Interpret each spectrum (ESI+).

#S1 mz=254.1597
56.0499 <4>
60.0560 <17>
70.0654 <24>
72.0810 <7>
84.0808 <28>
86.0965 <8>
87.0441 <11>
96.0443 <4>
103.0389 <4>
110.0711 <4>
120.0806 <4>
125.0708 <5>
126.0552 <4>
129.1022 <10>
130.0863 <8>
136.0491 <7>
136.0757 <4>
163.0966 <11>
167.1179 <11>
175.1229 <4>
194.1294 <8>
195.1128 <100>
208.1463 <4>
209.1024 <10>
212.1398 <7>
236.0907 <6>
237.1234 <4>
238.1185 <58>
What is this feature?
Neutral losses: C2H7N to 209.1024, C3H9NO2 to 163.0966. Tentative composition C10H24NO6+. The call may need more than this one scan. Much of the strong signal is not assigned to this ion. Eluted at 0.6 min.

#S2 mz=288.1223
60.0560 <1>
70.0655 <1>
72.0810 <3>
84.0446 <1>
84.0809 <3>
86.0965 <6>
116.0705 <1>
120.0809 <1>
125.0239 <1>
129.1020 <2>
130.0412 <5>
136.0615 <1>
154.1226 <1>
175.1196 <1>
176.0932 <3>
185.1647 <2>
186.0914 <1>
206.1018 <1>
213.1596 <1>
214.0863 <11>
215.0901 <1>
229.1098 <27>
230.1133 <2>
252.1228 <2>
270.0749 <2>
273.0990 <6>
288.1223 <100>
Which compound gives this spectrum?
Tentative composition C16H18NO4+. Eluted at 0.6 min.

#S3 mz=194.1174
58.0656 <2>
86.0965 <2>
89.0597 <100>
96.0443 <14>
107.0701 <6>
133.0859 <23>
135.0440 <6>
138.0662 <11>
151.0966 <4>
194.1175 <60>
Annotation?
Tentative composition C11H16NO2+. Eluted at 0.5 min.

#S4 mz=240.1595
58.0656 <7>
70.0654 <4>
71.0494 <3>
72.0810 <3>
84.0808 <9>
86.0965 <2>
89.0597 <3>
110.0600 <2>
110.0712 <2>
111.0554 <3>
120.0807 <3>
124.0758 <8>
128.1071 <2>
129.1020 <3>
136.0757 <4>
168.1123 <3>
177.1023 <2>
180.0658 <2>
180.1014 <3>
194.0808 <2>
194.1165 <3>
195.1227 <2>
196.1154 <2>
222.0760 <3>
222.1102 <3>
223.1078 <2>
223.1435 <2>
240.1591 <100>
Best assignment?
Tentative composition C13H22NO3+. Eluted at 0.5 min.

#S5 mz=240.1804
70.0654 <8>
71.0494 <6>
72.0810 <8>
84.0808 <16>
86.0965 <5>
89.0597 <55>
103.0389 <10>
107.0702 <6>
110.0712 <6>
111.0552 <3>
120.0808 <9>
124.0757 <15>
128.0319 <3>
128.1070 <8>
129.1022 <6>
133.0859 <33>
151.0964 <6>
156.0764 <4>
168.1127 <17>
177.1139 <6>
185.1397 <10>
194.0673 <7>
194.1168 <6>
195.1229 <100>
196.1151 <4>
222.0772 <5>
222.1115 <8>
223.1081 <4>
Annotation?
Neutral losses: C2H7N to 195.1229. Tentative composition C10H26NO5+. Eluted at 0.5 min.

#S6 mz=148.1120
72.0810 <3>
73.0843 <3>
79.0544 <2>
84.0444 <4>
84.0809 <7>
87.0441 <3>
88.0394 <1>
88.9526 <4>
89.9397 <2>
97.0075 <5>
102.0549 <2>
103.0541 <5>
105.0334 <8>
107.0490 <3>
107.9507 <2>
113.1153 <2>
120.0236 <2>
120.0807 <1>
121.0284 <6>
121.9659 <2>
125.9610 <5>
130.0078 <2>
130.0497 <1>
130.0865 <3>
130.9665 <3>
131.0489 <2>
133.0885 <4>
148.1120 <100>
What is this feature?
Neutral losses: C2H4 to 120.0807, C2H7N to 103.0541. Tentative composition C10H14N+. This scan alone may not settle the call. Eluted at 0.6 min.

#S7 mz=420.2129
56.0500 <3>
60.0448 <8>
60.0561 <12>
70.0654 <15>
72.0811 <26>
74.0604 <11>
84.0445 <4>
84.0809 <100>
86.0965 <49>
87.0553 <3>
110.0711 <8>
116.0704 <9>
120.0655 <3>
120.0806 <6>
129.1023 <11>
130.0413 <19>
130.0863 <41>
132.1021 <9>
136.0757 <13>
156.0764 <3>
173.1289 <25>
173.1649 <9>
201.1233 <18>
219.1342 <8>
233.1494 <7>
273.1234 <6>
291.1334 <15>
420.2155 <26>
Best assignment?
Tentative composition C21H30N3O6+. Class: Carboxylic acids and derivatives. Eluted at 0.6 min.

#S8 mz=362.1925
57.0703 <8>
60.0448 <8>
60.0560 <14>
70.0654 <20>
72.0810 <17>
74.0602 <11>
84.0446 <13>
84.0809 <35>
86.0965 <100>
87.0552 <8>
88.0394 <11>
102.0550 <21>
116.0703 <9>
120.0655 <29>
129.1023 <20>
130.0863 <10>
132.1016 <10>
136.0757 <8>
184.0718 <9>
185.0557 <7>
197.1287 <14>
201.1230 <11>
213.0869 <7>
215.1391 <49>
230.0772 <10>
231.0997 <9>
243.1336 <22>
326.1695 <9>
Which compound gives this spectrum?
Tentatively Leu-Thr-Glu, CC(C)CC(N)C(=O)NC(C(=O)NC(CCC(=O)O)C(=O)O)C(C)O or a related isomer (C15H27N3O7, [M+H]+). Eluted at 0.6 min.
Chance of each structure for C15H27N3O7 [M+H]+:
- Leu-Glu-Thr, CC(C)CC(N)C(=O)NC(CCC(=O)O)C(=O)NC(C(=O)O)C(C)O, p=0.09
- Ile-Glu-Thr, CCC(C)C(N)C(=O)NC(CCC(=O)O)C(=O)NC(C(=O)O)C(C)O, p=0.05
- Leu-Thr-Glu, CC(C)CC(N)C(=O)NC(C(=O)NC(CCC(=O)O)C(=O)O)C(C)O, p=0.04
- none of these, p=0.82

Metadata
Species: Homo sapiens
MS platform: Q Exactive
Treatment: stored in buffer
Material: stool
Method: C18 RP UHPLC positive, Q Exactive
Project: Neurogerm Core buffer-stored samples.
Accession: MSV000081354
